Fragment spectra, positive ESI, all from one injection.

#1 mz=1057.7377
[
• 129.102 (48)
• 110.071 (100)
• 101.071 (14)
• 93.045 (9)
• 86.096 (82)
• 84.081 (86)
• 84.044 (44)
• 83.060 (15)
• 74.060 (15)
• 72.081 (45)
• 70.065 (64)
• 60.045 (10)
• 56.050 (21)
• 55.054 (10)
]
Small ions: 129.102 C6H13N2O+, 110.071 C5H8N3+, 101.071 C4H9N2O+, 93.045 C5H5N2+, 86.096 C5H12N+, 84.081 C5H10N+, 84.044 C4H6NO+, 83.060 C4H7N2+, 74.060 C3H8NO+, 72.081 C4H10N+, 70.065 C4H8N+, 60.045 C2H6NO+, 56.050 C3H6N+, 55.054 C4H7+. Often a marker: 110.071 (histidine immonium), 86.096 (leucine or isoleucine immonium), 84.081 (lysine or pipecolate immonium); isomers are possible. Retention time: 4.1 min.

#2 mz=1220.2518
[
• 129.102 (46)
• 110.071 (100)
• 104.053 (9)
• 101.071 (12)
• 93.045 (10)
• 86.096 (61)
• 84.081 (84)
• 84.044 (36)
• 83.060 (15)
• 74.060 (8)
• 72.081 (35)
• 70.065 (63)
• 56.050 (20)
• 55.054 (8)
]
Small ions: 129.102 C6H13N2O+, 110.071 C5H8N3+, 101.071 C4H9N2O+, 93.045 C5H5N2+, 86.096 C5H12N+, 84.081 C5H10N+, 84.044 C4H6NO+, 83.060 C4H7N2+, 74.060 C3H8NO+, 72.081 C4H10N+, 70.065 C4H8N+, 56.050 C3H6N+, 55.054 C4H7+. Often a marker: 110.071 (histidine immonium), 86.096 (leucine or isoleucine immonium), 84.081 (lysine or pipecolate immonium); isomers are possible. Retention time: 4.2 min.

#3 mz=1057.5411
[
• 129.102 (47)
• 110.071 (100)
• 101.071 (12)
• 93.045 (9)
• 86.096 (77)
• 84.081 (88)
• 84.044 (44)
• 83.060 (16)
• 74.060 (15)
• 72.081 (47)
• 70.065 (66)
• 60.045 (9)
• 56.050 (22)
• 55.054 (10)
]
Ion C44H78N10NaO18+, likely [2M+Na]+ of C22H39N5O9; structure open. This ion alone may not settle the call. Retention time: 4.1 min.
Assigned peaks: 129.102: C6H13N2O+; 110.071: C5H8N3+; 101.071: C4H9N2O+; 93.045: C5H5N2+; 86.096: C5H12N+; 84.081: C5H10N+; 84.044: C4H6NO+; 83.060: C4H7N2+; 74.060: C3H8NO+; 72.081: C4H10N+; 70.065: C4H8N+; 60.045: C2H6NO+; 56.050: C3H6N+; 55.054: C4H7+

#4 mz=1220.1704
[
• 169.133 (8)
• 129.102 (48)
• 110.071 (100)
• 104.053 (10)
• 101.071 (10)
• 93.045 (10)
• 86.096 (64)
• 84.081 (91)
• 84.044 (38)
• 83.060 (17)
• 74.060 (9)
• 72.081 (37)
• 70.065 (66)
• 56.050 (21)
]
Small ions: 169.133 C9H17N2O+, 129.102 C6H13N2O+, 110.071 C5H8N3+, 101.071 C4H9N2O+, 93.045 C5H5N2+, 86.096 C5H12N+, 84.081 C5H10N+, 84.044 C4H6NO+, 83.060 C4H7N2+, 74.060 C3H8NO+, 72.081 C4H10N+, 70.065 C4H8N+, 56.050 C3H6N+. Often a marker: 110.071 (histidine immonium), 86.096 (leucine or isoleucine immonium), 84.081 (lysine or pipecolate immonium); isomers are possible. Retention time: 4.2 min.

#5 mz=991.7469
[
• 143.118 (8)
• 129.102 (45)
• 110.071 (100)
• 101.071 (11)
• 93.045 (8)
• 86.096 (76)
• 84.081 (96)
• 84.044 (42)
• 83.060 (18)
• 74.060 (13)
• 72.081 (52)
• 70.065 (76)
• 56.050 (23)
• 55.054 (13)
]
Small ions: 143.118 C7H15N2O+, 129.102 C6H13N2O+, 110.071 C5H8N3+, 101.071 C4H9N2O+, 93.045 C5H5N2+, 86.096 C5H12N+, 84.081 C5H10N+, 84.044 C4H6NO+, 83.060 C4H7N2+, 74.060 C3H8NO+, 72.081 C4H10N+, 70.065 C4H8N+, 56.050 C3H6N+, 55.054 C4H7+. Often a marker: 110.071 (histidine immonium), 86.096 (leucine or isoleucine immonium), 84.081 (lysine or pipecolate immonium); isomers are possible. Retention time: 4.2 min.

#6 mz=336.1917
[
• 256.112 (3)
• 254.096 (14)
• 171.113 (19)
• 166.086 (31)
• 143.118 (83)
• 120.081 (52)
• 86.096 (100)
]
[M+H]+ of C17H25N3O4; a weak lead is Gly-Leu-Phe, CC(C)CC(NC(=O)CN)C(=O)NC(Cc1ccccc1)C(=O)O or something close to it. Retention time: 4.3 min.
Assigned peaks: 171.113: C8H15N2O2+; 166.086: C9H12NO2+; 143.118: C7H15N2O+; 120.081: C8H10N+; 86.096: C5H12N+
Candidates for C17H25N3O4 [M+H]+, with the chance of each: 0.22 Gly-Ile-Phe, CCC(C)C(NC(=O)CN)C(=O)NC(Cc1ccccc1)C(=O)O; 0.19 Gly-Leu-Phe, CC(C)CC(NC(=O)CN)C(=O)NC(Cc1ccccc1)C(=O)O; 0.59 not listed

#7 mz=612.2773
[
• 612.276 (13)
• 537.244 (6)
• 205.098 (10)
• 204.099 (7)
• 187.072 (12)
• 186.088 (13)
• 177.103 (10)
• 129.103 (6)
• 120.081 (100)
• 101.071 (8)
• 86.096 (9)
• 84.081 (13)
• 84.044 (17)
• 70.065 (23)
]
Small ions: 129.103 C6H13N2O+, 120.081 C8H10N+, 101.071 C4H9N2O+, 86.096 C5H12N+, 84.081 C5H10N+, 84.044 C4H6NO+, 70.065 C4H8N+. Often a marker: 120.081 (phenylalanine immonium), 84.044 (glutamate or glutamine fragment), 70.065 (proline immonium); isomers are possible. Retention time: 4.0 min.

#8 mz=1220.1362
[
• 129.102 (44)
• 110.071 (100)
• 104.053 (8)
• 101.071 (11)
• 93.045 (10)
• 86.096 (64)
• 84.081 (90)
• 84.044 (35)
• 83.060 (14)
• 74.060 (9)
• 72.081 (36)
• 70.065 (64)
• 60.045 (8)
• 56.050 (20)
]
Small ions: 129.102 C6H13N2O+, 110.071 C5H8N3+, 101.071 C4H9N2O+, 93.045 C5H5N2+, 86.096 C5H12N+, 84.081 C5H10N+, 84.044 C4H6NO+, 83.060 C4H7N2+, 74.060 C3H8NO+, 72.081 C4H10N+, 70.065 C4H8N+, 60.045 C2H6NO+, 56.050 C3H6N+. Often a marker: 110.071 (histidine immonium), 86.096 (leucine or isoleucine immonium), 84.081 (lysine or pipecolate immonium); isomers are possible. Retention time: 4.2 min.

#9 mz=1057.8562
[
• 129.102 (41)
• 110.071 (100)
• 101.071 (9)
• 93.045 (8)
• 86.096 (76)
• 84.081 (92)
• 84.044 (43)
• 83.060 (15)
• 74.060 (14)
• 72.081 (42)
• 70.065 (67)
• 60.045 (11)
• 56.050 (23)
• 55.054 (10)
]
Small ions: 129.102 C6H13N2O+, 110.071 C5H8N3+, 101.071 C4H9N2O+, 93.045 C5H5N2+, 86.096 C5H12N+, 84.081 C5H10N+, 84.044 C4H6NO+, 83.060 C4H7N2+, 74.060 C3H8NO+, 72.081 C4H10N+, 70.065 C4H8N+, 60.045 C2H6NO+, 56.050 C3H6N+, 55.054 C4H7+. Often a marker: 110.071 (histidine immonium), 86.096 (leucine or isoleucine immonium), 84.081 (lysine or pipecolate immonium); isomers are possible. Retention time: 4.2 min.

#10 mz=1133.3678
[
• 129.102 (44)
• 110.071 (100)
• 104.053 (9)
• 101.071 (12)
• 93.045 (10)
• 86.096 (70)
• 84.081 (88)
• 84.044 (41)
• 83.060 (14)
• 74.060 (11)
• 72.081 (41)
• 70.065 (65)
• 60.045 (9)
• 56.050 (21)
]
Small ions: 129.102 C6H13N2O+, 110.071 C5H8N3+, 101.071 C4H9N2O+, 93.045 C5H5N2+, 86.096 C5H12N+, 84.081 C5H10N+, 84.044 C4H6NO+, 83.060 C4H7N2+, 74.060 C3H8NO+, 72.081 C4H10N+, 70.065 C4H8N+, 60.045 C2H6NO+, 56.050 C3H6N+. Often a marker: 110.071 (histidine immonium), 86.096 (leucine or isoleucine immonium), 84.081 (lysine or pipecolate immonium); isomers are possible. Retention time: 4.2 min.

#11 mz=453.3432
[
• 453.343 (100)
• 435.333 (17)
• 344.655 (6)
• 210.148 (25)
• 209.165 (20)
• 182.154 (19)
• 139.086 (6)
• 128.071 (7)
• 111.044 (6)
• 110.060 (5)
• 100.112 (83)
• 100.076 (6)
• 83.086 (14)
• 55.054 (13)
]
[M+H]+ of C24H44N4O4; best candidate, uncertain: O=C1CCCCC(=O)NCCCCCCNC(=O)CCCCC(=O)NCCCCCCN1. Likely class: Lactams. Retention time: 4.3 min.
Assigned peaks: 453.343: C24H45N4O4+ precursor; 435.333: C24H43N4O3+ loss of H2O; 210.148: C12H20NO2+; 209.165: C12H21N2O+; 182.154: C11H20NO+; 139.086: C7H11N2O+; 128.071: C6H10NO2+; 111.044: C6H7O2+; 110.060: C6H8NO+; 100.112: C6H14N+; 100.076: C5H10NO+; 83.086: C6H11+; 55.054: C4H7+
Candidates for C24H44N4O4 [M+H]+, with the chance of each: 0.63 O=C1CCCCC(=O)NCCCCCCNC(=O)CCCCC(=O)NCCCCCCN1; 0.03 O=C1CCCCCNC(=O)CCCCCNC(=O)CCCCCNC(=O)CCCCCN1; 0.34 not listed

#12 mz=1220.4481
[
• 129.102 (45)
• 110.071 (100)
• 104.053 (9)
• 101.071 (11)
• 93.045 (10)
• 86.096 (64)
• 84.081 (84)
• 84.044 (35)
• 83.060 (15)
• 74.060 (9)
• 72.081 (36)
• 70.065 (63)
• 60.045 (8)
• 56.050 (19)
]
Small ions: 129.102 C6H13N2O+, 110.071 C5H8N3+, 101.071 C4H9N2O+, 93.045 C5H5N2+, 86.096 C5H12N+, 84.081 C5H10N+, 84.044 C4H6NO+, 83.060 C4H7N2+, 74.060 C3H8NO+, 72.081 C4H10N+, 70.065 C4H8N+, 60.045 C2H6NO+, 56.050 C3H6N+. Often a marker: 110.071 (histidine immonium), 86.096 (leucine or isoleucine immonium), 84.081 (lysine or pipecolate immonium); isomers are possible. Retention time: 4.1 min.

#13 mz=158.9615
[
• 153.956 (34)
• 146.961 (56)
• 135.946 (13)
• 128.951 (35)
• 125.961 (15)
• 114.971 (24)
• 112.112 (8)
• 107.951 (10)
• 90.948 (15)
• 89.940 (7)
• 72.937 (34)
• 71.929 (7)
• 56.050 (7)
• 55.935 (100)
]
Likely inorganic or metal-containing ion. Retention time: 4.1 min.

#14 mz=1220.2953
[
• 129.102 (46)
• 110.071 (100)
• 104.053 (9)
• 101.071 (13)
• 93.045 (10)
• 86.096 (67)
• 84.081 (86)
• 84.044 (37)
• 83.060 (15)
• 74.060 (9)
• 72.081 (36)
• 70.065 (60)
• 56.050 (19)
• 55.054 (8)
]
Small ions: 129.102 C6H13N2O+, 110.071 C5H8N3+, 101.071 C4H9N2O+, 93.045 C5H5N2+, 86.096 C5H12N+, 84.081 C5H10N+, 84.044 C4H6NO+, 83.060 C4H7N2+, 74.060 C3H8NO+, 72.081 C4H10N+, 70.065 C4H8N+, 56.050 C3H6N+, 55.054 C4H7+. Often a marker: 110.071 (histidine immonium), 86.096 (leucine or isoleucine immonium), 84.081 (lysine or pipecolate immonium); isomers are possible. Retention time: 4.2 min.

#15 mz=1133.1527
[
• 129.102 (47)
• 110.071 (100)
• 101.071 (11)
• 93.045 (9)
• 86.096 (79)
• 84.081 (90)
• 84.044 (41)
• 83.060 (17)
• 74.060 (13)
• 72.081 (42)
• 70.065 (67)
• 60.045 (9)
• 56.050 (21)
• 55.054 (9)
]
Small ions: 129.102 C6H13N2O+, 110.071 C5H8N3+, 101.071 C4H9N2O+, 93.045 C5H5N2+, 86.096 C5H12N+, 84.081 C5H10N+, 84.044 C4H6NO+, 83.060 C4H7N2+, 74.060 C3H8NO+, 72.081 C4H10N+, 70.065 C4H8N+, 60.045 C2H6NO+, 56.050 C3H6N+, 55.054 C4H7+. Often a marker: 110.071 (histidine immonium), 86.096 (leucine or isoleucine immonium), 84.081 (lysine or pipecolate immonium); isomers are possible. Retention time: 4.2 min.

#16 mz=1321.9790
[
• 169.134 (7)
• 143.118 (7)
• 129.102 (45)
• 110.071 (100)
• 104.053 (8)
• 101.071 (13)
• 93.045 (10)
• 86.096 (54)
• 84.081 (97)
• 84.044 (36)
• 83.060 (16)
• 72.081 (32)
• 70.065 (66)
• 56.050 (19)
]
Small ions: 169.134 C9H17N2O+, 143.118 C7H15N2O+, 129.102 C6H13N2O+, 110.071 C5H8N3+, 101.071 C4H9N2O+, 93.045 C5H5N2+, 86.096 C5H12N+, 84.081 C5H10N+, 84.044 C4H6NO+, 83.060 C4H7N2+, 72.081 C4H10N+, 70.065 C4H8N+, 56.050 C3H6N+. Often a marker: 110.071 (histidine immonium), 86.096 (leucine or isoleucine immonium), 84.081 (lysine or pipecolate immonium); isomers are possible. Retention time: 4.2 min.

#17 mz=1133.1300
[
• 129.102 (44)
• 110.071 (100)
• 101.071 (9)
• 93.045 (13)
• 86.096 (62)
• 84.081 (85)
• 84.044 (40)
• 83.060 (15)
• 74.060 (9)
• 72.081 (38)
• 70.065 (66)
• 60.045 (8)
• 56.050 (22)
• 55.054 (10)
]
Small ions: 129.102 C6H13N2O+, 110.071 C5H8N3+, 101.071 C4H9N2O+, 93.045 C5H5N2+, 86.096 C5H12N+, 84.081 C5H10N+, 84.044 C4H6NO+, 83.060 C4H7N2+, 74.060 C3H8NO+, 72.081 C4H10N+, 70.065 C4H8N+, 60.045 C2H6NO+, 56.050 C3H6N+, 55.054 C4H7+. Often a marker: 110.071 (histidine immonium), 86.096 (leucine or isoleucine immonium), 84.081 (lysine or pipecolate immonium); isomers are possible. Retention time: 4.3 min.

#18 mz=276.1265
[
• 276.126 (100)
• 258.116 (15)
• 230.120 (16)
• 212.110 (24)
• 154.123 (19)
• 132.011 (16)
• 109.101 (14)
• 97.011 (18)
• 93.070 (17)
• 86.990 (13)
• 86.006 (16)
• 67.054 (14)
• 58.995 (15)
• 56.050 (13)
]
[M+H]+ of C12H21NO4S; best candidate, uncertain: 2-(7-carboxyheptyl)-1,3-thiazolidine-4-carboxylic acid, O=C(O)CCCCCCCC1NC(C(=O)O)CS1. Likely class: Carboxylic acids and derivatives. Retention time: 4.1 min.
Assigned peaks: 276.126: C12H22NO4S+ precursor; 258.116: C12H20NO3S+ loss of H2O; 230.120: C11H20NO2S+ loss of CH2O2; 212.110: C11H18NOS+ loss of CH2O2 + H2O; 154.123: C9H16NO+; 132.011: C4H6NO2S+; 109.101: C8H13+; 97.011: C5H5S+; 93.070: C7H9+; 86.990: C3H3OS+; 86.006: C3H4NS+; 67.054: C5H7+; 58.995: C2H3S+; 56.050: C3H6N+
Candidates for C12H21NO4S [M+H]+, with the chance of each: 0.68 2-(7-carboxyheptyl)-1,3-thiazolidine-4-carboxylic acid, O=C(O)CCCCCCCC1NC(C(=O)O)CS1; 0.32 not listed

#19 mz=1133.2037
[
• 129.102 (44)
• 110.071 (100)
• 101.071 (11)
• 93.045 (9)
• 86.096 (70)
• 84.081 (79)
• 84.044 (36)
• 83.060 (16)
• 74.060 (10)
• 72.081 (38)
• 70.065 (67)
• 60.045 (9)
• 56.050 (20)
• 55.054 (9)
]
Small ions: 129.102 C6H13N2O+, 110.071 C5H8N3+, 101.071 C4H9N2O+, 93.045 C5H5N2+, 86.096 C5H12N+, 84.081 C5H10N+, 84.044 C4H6NO+, 83.060 C4H7N2+, 74.060 C3H8NO+, 72.081 C4H10N+, 70.065 C4H8N+, 60.045 C2H6NO+, 56.050 C3H6N+, 55.054 C4H7+. Often a marker: 110.071 (histidine immonium), 86.096 (leucine or isoleucine immonium), 84.081 (lysine or pipecolate immonium); isomers are possible. Retention time: 4.2 min.

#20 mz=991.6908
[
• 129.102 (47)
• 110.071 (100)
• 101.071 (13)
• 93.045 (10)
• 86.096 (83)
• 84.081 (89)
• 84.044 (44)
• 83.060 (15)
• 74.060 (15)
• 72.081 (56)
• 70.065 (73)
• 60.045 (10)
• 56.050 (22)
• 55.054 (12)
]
Small ions: 129.102 C6H13N2O+, 110.071 C5H8N3+, 101.071 C4H9N2O+, 93.045 C5H5N2+, 86.096 C5H12N+, 84.081 C5H10N+, 84.044 C4H6NO+, 83.060 C4H7N2+, 74.060 C3H8NO+, 72.081 C4H10N+, 70.065 C4H8N+, 60.045 C2H6NO+, 56.050 C3H6N+, 55.054 C4H7+. Often a marker: 110.071 (histidine immonium), 86.096 (leucine or isoleucine immonium), 84.081 (lysine or pipecolate immonium); isomers are possible. Retention time: 4.1 min.

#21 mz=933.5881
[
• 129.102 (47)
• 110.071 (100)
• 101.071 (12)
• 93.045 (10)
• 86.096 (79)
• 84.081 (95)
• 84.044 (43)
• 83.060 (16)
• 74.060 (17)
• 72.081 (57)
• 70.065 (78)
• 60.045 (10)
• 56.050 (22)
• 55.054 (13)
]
Small ions: 129.102 C6H13N2O+, 110.071 C5H8N3+, 101.071 C4H9N2O+, 93.045 C5H5N2+, 86.096 C5H12N+, 84.081 C5H10N+, 84.044 C4H6NO+, 83.060 C4H7N2+, 74.060 C3H8NO+, 72.081 C4H10N+, 70.065 C4H8N+, 60.045 C2H6NO+, 56.050 C3H6N+, 55.054 C4H7+. Often a marker: 110.071 (histidine immonium), 86.096 (leucine or isoleucine immonium), 84.081 (lysine or pipecolate immonium); isomers are possible. Retention time: 4.1 min.

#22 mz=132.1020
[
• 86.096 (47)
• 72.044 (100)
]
[M+H]+ of C6H13NO2; a weak lead is Leucine, CC(C)CC(N)C(=O)O or something close to it. Likely class: Carboxylic acids and derivatives. Retention time: 4.1 min.
Assigned peaks: 86.096: C5H12N+ loss of CH2O2; 72.044: C3H6NO+ loss of C3H8O
Candidates for C6H13NO2 [M+H]+, with the chance of each: 0.68 Leucine, CC(C)CC(N)C(=O)O; 0.04 Isoleucine, CCC(C)C(N)C(=O)O; 0.28 not listed

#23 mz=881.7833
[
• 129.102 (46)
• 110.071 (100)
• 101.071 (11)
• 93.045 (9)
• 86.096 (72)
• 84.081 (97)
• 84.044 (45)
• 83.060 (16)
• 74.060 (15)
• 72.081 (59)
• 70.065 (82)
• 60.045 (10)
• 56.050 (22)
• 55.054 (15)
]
Small ions: 129.102 C6H13N2O+, 110.071 C5H8N3+, 101.071 C4H9N2O+, 93.045 C5H5N2+, 86.096 C5H12N+, 84.081 C5H10N+, 84.044 C4H6NO+, 83.060 C4H7N2+, 74.060 C3H8NO+, 72.081 C4H10N+, 70.065 C4H8N+, 60.045 C2H6NO+, 56.050 C3H6N+, 55.054 C4H7+. Often a marker: 110.071 (histidine immonium), 86.096 (leucine or isoleucine immonium), 84.081 (lysine or pipecolate immonium); isomers are possible. Retention time: 4.1 min.

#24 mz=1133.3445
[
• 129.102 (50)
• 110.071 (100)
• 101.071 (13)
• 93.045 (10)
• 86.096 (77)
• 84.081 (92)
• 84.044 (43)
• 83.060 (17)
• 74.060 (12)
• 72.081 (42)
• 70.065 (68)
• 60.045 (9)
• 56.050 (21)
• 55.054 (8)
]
Small ions: 129.102 C6H13N2O+, 110.071 C5H8N3+, 101.071 C4H9N2O+, 93.045 C5H5N2+, 86.096 C5H12N+, 84.081 C5H10N+, 84.044 C4H6NO+, 83.060 C4H7N2+, 74.060 C3H8NO+, 72.081 C4H10N+, 70.065 C4H8N+, 60.045 C2H6NO+, 56.050 C3H6N+, 55.054 C4H7+. Often a marker: 110.071 (histidine immonium), 86.096 (leucine or isoleucine immonium), 84.081 (lysine or pipecolate immonium); isomers are possible. Retention time: 4.2 min.

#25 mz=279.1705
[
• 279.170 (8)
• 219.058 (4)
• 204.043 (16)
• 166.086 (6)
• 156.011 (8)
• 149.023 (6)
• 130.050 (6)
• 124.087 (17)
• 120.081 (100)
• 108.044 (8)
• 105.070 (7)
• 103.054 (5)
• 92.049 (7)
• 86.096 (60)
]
[M+H]+ of C15H22N2O3; a weak lead is H-Leu-Phe-OH, CC(C)CC(N)C(=O)NC(Cc1ccccc1)C(=O)O or something close to it. Retention time: 4.1 min.
Assigned peaks: 279.170: C15H23N2O3+ precursor; 166.086: C9H12NO2+; 149.023: C8H5O3+; 130.050: C5H8NO3+; 120.081: C8H10N+; 108.044: C6H6NO+; 105.070: C8H9+; 103.054: C8H7+; 92.049: C6H6N+; 86.096: C5H12N+
Candidates for C15H22N2O3 [M+H]+, with the chance of each: 0.10 H-Leu-Phe-OH, CC(C)CC(N)C(=O)NC(Cc1ccccc1)C(=O)O; 0.06 H-Phe-Leu-OH, CC(C)CC(NC(=O)C(N)Cc1ccccc1)C(=O)O; 0.05 H-Ile-Phe, CCC(C)C(N)C(=O)NC(Cc1ccccc1)C(=O)O; 0.79 not listed

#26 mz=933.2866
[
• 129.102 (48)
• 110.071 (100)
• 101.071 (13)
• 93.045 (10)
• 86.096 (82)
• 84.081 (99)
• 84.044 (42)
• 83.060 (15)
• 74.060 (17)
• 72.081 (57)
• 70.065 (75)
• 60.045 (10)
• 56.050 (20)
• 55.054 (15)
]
Small ions: 129.102 C6H13N2O+, 110.071 C5H8N3+, 101.071 C4H9N2O+, 93.045 C5H5N2+, 86.096 C5H12N+, 84.081 C5H10N+, 84.044 C4H6NO+, 83.060 C4H7N2+, 74.060 C3H8NO+, 72.081 C4H10N+, 70.065 C4H8N+, 60.045 C2H6NO+, 56.050 C3H6N+, 55.054 C4H7+. Often a marker: 110.071 (histidine immonium), 86.096 (leucine or isoleucine immonium), 84.081 (lysine or pipecolate immonium); isomers are possible. Retention time: 4.2 min.

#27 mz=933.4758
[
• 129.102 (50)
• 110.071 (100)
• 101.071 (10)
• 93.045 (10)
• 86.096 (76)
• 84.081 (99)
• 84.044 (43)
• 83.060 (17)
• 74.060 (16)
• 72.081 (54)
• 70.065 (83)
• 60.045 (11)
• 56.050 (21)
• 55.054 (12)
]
Small ions: 129.102 C6H13N2O+, 110.071 C5H8N3+, 101.071 C4H9N2O+, 93.045 C5H5N2+, 86.096 C5H12N+, 84.081 C5H10N+, 84.044 C4H6NO+, 83.060 C4H7N2+, 74.060 C3H8NO+, 72.081 C4H10N+, 70.065 C4H8N+, 60.045 C2H6NO+, 56.050 C3H6N+, 55.054 C4H7+. Often a marker: 110.071 (histidine immonium), 86.096 (leucine or isoleucine immonium), 84.081 (lysine or pipecolate immonium); isomers are possible. Retention time: 4.2 min.

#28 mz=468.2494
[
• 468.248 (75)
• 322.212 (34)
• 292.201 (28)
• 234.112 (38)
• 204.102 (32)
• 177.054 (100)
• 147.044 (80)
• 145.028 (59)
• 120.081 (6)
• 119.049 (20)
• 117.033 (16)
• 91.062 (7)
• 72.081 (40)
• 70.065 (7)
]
[M+H]+ of C26H33N3O5; a weak lead is COc1cc(C=CC(=O)NCCCNCCCCNC(=O)C=Cc2ccc(O)cc2)ccc1O or something close to it. Likely class: Cinnamic acids and derivatives. Retention time: 4.1 min.
Assigned peaks: 468.248: C26H34N3O5+ precursor; 322.212: C17H28N3O3+; 292.201: C16H26N3O2+; 234.112: C13H16NO3+; 204.102: C12H14NO2+; 177.054: C10H9O3+; 147.044: C9H7O2+; 145.028: C9H5O2+; 120.081: C8H10N+; 119.049: C8H7O+; 117.033: C8H5O+; 72.081: C4H10N+; 70.065: C4H8N+
Candidates for C26H33N3O5 [M+H]+, with the chance of each: 0.18 COc1cc(C=CC(=O)N(CCCCN)CCCNC(=O)C=Cc2ccc(O)cc2)ccc1O; 0.10 COc1cc(C=CC(=O)NCCCN(CCCCN)C(=O)C=Cc2ccc(O)cc2)ccc1O; 0.04 COc1cc(C=CC(=O)NCCCCNCCCNC(=O)C=Cc2ccc(O)cc2)ccc1O; 0.04 COc1cc(C=CC(=O)NCCCNCCCCNC(=O)C=Cc2ccc(O)cc2)ccc1O; 0.64 not listed

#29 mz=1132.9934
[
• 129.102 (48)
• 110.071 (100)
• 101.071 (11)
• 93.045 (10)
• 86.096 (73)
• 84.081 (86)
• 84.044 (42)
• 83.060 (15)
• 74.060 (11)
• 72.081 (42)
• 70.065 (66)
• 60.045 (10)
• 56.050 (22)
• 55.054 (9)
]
Small ions: 129.102 C6H13N2O+, 110.071 C5H8N3+, 101.071 C4H9N2O+, 93.045 C5H5N2+, 86.096 C5H12N+, 84.081 C5H10N+, 84.044 C4H6NO+, 83.060 C4H7N2+, 74.060 C3H8NO+, 72.081 C4H10N+, 70.065 C4H8N+, 60.045 C2H6NO+, 56.050 C3H6N+, 55.054 C4H7+. Often a marker: 110.071 (histidine immonium), 86.096 (leucine or isoleucine immonium), 84.081 (lysine or pipecolate immonium); isomers are possible. Retention time: 4.2 min.

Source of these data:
Species: Mus musculus
MS platform: Q Exactive
Preparation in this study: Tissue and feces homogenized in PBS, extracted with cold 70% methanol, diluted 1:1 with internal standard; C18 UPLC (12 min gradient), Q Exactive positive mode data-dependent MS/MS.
Run details: material: ileum; extract: 70% methanol
Project: BAAT knockout mouse metabolome
MassIVE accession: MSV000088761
